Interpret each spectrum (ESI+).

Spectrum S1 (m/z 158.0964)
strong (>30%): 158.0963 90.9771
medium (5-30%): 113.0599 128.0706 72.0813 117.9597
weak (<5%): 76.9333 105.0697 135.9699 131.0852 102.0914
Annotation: Best ion formula, uncertain: C11H12N+. May be an in-source fragment. Eluted at 619 s.

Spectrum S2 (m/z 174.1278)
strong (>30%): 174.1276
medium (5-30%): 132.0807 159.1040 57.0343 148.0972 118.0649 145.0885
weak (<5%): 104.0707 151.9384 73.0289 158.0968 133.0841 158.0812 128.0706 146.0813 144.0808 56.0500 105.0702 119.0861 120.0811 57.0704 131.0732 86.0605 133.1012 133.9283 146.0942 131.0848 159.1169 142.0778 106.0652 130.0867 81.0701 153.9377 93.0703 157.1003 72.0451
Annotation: Likely formula C12H15N ([M+H]+, ion C12H16N+). Confidence 0.87. Eluted at 618 s.
Assigned peaks: 56.0500 C3H6N+ (C9H10 lost) | 57.0704 C4H9+ (C8H7N lost) | 81.0701 C6H9+ (C6H7N lost) | 93.0703 C7H9+ (C5H7N lost) | 105.0702 C8H9+ (C4H7N lost) | 106.0652 C7H8N+ (C5H8 lost) | 118.0649 C8H8N+ (C4H8 lost) | 119.0861 C9H11+ (C3H5N lost) | 120.0811 C8H10N+ (C4H6 lost) | 132.0807 C9H10N+ (C3H6 lost) | 144.0808 C10H10N+ (C2H6 lost) | 158.0968 C11H12N+ (CH4 lost) | 159.1040 C11H13N+• | 174.1276 C12H16N+ (precursor)
Chance of each structure for C12H15N [M+H]+: 10% 2,2,4-Trimethyl-1,2-dihydroquinoline, CC1=CC(C)(C)Nc2ccccc21 | 90% not listed

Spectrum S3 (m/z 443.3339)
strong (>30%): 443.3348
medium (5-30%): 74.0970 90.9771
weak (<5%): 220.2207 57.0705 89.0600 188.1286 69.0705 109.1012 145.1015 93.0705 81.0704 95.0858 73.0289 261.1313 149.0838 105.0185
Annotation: Best ion formula, uncertain: C23H48NaO6+. Eluted at 623 s.

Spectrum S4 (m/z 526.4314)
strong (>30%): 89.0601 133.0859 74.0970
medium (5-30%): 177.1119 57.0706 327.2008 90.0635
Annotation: Best ion formula, uncertain: C27H60NO8+. Likely class: Organooxygen compounds. Confidence 0.62. Eluted at 622 s.
Assigned peaks: 57.0706 C4H9+

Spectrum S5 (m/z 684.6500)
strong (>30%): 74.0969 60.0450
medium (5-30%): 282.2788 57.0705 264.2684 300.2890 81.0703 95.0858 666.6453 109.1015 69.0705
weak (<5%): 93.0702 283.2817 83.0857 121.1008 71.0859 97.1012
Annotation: Likely formula C42H85NO5 ([M+H]+, ion C42H86NO5+). Confidence 0.98. Eluted at 621 s.
Assigned peaks: 57.0705 C4H9+ | 60.0450 C2H6NO+ | 69.0705 C5H9+ | 71.0859 C5H11+ | 74.0969 C4H12N+ | 81.0703 C6H9+ | 83.0857 C6H11+ | 93.0702 C7H9+ | 95.0858 C7H11+ | 97.1012 C7H13+ | 109.1015 C8H13+ | 264.2684 C18H34N+ | 282.2788 C18H36NO+

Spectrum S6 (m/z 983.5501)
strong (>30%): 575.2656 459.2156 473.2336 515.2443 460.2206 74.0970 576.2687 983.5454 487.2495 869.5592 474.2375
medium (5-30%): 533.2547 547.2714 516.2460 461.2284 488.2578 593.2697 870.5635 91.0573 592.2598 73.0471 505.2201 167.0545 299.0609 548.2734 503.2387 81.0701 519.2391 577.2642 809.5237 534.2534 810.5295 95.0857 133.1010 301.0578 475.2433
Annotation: Low-mass fragments fit 95.0857 C7H11+, 81.0701 C6H9+, 74.0970 C4H12N+. No formula scored well. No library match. Eluted at 623 s.

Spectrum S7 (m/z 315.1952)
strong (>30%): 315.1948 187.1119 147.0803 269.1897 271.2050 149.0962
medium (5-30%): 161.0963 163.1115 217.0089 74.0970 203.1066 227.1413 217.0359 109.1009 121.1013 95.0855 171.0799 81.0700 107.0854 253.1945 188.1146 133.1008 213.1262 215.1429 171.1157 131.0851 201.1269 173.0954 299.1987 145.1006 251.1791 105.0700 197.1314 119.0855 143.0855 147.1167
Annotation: [M+H]+ of C20H26O3; a weak lead is CC(C)c1ccc2c(c1)C(=O)CC1C(C)(C(=O)O)CCCC21C or something close to it. Confidence 0.52. Eluted at 619 s.
Assigned peaks: 81.0700 C6H9+ | 95.0855 C7H11+ | 105.0700 C8H9+ | 107.0854 C8H11+ | 109.1009 C8H13+ | 119.0855 C9H11+ (C11H16O3 lost) | 143.0855 C11H11+ (C9H16O3 lost) | 161.0963 C11H13O+ (C9H14O2 lost) | 163.1115 C11H15O+ (C9H12O2 lost) | 171.0799 C12H11O+ (C8H16O2 lost) | 173.0954 C12H13O+ (C8H14O2 lost) | 187.1119 C13H15O+ (C7H12O2 lost) | 201.1269 C14H17O+ (C6H10O2 lost) | 203.1066 C13H15O2+ (C7H12O lost) | 215.1429 C15H19O+ (C5H8O2 lost) | 251.1791 C19H23+ (CH2O2 + H2O lost) | 269.1897 C19H25O+ (CH2O2 lost) | 315.1948 C20H27O3+ (precursor)
Chance of each structure for C20H26O3 [M+H]+: 13% CC(C)c1ccc2c(c1)C(=O)CC1C(C)(C(=O)O)CCCC21C | 5% CC(C)c1ccc2c(c1)C(=O)CC1C(C)(OC=O)CCCC21C | 5% C=C(CO)c1ccc2c(c1)CCC1C(C)(C(=O)O)CCCC21C | 77% not listed

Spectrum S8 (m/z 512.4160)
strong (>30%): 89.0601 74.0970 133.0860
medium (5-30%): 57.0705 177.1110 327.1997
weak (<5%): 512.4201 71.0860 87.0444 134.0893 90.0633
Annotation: Best ion formula, uncertain: C26H58NO8+. Confidence 0.89. Eluted at 624 s.
Assigned peaks: 57.0705 C4H9+ | 71.0860 C5H11+ | 87.0444 C4H7O2+ | 89.0601 C4H9O2+ | 512.4201 C26H58NO8+ (precursor)

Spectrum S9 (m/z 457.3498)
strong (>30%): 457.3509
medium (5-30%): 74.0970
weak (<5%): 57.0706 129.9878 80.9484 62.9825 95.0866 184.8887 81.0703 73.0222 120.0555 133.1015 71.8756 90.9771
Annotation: The ion is C24H50NaO6+. Another ion of the same compound would help confirm this. Eluted at 619 s.

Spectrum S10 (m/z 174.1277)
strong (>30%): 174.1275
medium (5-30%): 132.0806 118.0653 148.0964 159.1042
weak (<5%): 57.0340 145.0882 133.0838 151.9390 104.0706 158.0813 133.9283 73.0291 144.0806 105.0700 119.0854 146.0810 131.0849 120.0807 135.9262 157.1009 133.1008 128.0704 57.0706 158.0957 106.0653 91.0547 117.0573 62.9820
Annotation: [M+H]+ of C12H15N; best candidate, uncertain: 2,2,4-Trimethyl-1,2-dihydroquinoline, CC1=CC(C)(C)Nc2ccccc21. Confidence 0.57. Eluted at 624 s.
Assigned peaks: 57.0706 C4H9+ (C8H7N lost) | 91.0547 C7H7+ (C5H9N lost) | 105.0700 C8H9+ (C4H7N lost) | 106.0653 C7H8N+ (C5H8 lost) | 118.0653 C8H8N+ (C4H8 lost) | 119.0854 C9H11+ (C3H5N lost) | 120.0807 C8H10N+ (C4H6 lost) | 132.0806 C9H10N+ (C3H6 lost) | 144.0806 C10H10N+ (C2H6 lost) | 157.1009 C12H13+ (NH3 lost) | 158.0957 C11H12N+ (CH4 lost) | 159.1042 C11H13N+• | 174.1275 C12H16N+ (precursor)
Chance of each structure for C12H15N [M+H]+: 57% 2,2,4-Trimethyl-1,2-dihydroquinoline, CC1=CC(C)(C)Nc2ccccc21 | 4% CC1Cc2cccc3c2N1C(C)C3 | 39% not listed

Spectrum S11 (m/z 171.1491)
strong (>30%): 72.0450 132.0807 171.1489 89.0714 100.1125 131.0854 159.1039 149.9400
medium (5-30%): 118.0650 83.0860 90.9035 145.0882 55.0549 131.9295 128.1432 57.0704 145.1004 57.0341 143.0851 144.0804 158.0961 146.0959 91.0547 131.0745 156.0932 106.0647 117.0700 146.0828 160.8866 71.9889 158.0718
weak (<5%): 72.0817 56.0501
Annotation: Likely formula C9H18N2O ([M+H]+, ion C9H19N2O+). Eluted at 624 s.

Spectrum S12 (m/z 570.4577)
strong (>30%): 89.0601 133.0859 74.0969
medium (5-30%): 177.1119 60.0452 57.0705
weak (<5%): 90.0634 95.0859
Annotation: Best ion formula, uncertain: C29H64NO9+. Likely class: Organooxygen compounds. Confidence 0.83. Eluted at 619 s.
Assigned peaks: 57.0705 C4H9+ | 89.0601 C4H9O2+ | 95.0859 C7H11+ | 177.1119 C8H17O4+

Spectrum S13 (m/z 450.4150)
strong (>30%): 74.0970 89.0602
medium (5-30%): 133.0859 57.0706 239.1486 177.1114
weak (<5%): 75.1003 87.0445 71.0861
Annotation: Best ion formula, uncertain: C25H56NO5+. Confidence 0.66. Eluted at 621 s.
Assigned peaks: 57.0706 C4H9+ | 71.0861 C5H11+ | 87.0445 C4H7O2+

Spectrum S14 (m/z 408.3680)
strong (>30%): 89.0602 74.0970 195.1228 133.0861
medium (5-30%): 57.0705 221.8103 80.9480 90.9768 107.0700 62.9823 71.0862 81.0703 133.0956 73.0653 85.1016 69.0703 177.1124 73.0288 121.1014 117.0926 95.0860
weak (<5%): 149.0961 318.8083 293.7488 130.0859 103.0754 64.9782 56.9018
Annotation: The ion is C22H50NO5+. A better scan would help confirm this. Confidence 0.95. Eluted at 620 s.
Assigned peaks: 57.0705 C4H9+ | 69.0703 C5H9+ | 71.0862 C5H11+ | 73.0288 C3H5O2+ | 73.0653 C4H9O+ | 81.0703 C6H9+ | 85.1016 C6H13+ | 95.0860 C7H11+ | 103.0754 C5H11O2+ | 107.0700 C4H11O3+ | 195.1228 C8H19O5+

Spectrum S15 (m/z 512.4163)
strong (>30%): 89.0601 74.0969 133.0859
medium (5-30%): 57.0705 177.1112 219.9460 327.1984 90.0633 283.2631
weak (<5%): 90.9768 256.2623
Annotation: Best ion formula, uncertain: C26H58NO8+. Confidence 0.89. Eluted at 618 s.
Assigned peaks: 57.0705 C4H9+ | 89.0601 C4H9O2+

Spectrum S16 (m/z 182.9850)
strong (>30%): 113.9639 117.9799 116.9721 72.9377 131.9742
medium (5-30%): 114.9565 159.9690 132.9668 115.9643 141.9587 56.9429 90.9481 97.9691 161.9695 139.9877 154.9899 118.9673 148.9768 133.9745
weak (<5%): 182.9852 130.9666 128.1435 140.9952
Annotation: Reads as inorganic or metal-containing ion. Confidence 0.80. Eluted at 622 s.

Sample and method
Source given for the study: environmental samples
Mass spectrometer: Q Exactive HF
Preparation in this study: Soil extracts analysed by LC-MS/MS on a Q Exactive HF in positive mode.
Material: forest soil
Method: positive mode LC-MS/MS, Q Exactive HF
Setting: forest
Project: Tuebingen Forest Soil Meta-Metabolome
